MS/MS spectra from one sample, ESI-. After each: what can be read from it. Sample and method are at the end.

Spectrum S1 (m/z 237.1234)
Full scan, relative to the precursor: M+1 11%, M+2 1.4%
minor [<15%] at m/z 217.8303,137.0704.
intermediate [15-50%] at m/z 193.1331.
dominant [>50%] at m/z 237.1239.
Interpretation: Tentative composition C12H17N2O3-. This scan alone may not settle the call. Eluted at 1157 s. CE 35.

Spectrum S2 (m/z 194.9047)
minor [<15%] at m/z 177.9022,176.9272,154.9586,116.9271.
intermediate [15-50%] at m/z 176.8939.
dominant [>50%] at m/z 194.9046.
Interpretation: Likely inorganic or metal-containing ion. Confidence 0.80. Eluted at 1161 s. CE 35.

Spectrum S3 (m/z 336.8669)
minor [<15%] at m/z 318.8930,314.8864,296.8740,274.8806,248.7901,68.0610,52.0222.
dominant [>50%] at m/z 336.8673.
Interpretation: Likely inorganic or metal-containing ion. Confidence 0.80. Eluted at 1151 s. CE 35.

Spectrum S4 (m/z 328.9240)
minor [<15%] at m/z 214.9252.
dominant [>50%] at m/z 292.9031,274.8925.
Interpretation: Likely inorganic or metal-containing ion. Confidence 0.80. Eluted at 1164 s. CE 35.

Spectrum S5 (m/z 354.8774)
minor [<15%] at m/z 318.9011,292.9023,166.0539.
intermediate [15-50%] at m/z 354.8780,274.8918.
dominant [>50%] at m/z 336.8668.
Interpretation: Likely inorganic or metal-containing ion. Confidence 0.80. Eluted at 1154 s. CE 35.

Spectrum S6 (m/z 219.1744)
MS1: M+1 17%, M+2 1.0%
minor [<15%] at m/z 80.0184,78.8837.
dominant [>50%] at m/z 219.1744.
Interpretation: Tentative composition C15H23O-. This scan alone may not settle the call. Eluted at 1154 s. CE 35.

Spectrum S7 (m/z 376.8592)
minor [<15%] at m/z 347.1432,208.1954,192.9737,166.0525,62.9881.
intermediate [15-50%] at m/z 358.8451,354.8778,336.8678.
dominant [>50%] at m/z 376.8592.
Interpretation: Likely inorganic or metal-containing ion. Confidence 0.80. Eluted at 1147 s. CE 35.

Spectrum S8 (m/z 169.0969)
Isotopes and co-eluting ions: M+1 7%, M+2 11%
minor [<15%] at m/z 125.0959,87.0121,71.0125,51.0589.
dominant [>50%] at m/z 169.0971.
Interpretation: Composition C8H13N2O2-; not identified further. This scan alone may not settle the call. Eluted at 1157 s. CE 35.

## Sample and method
Species: Mus musculus
Instrument: Thermo Q Exactive Orbitrap
Run details: method: HILIC, polarity switching, 13C-glucose tracing; genotype: wild type; material: placenta; chromatography: HILIC; SeQuant ZIC-HILIC (150 x 2.1mm,5um)
Title: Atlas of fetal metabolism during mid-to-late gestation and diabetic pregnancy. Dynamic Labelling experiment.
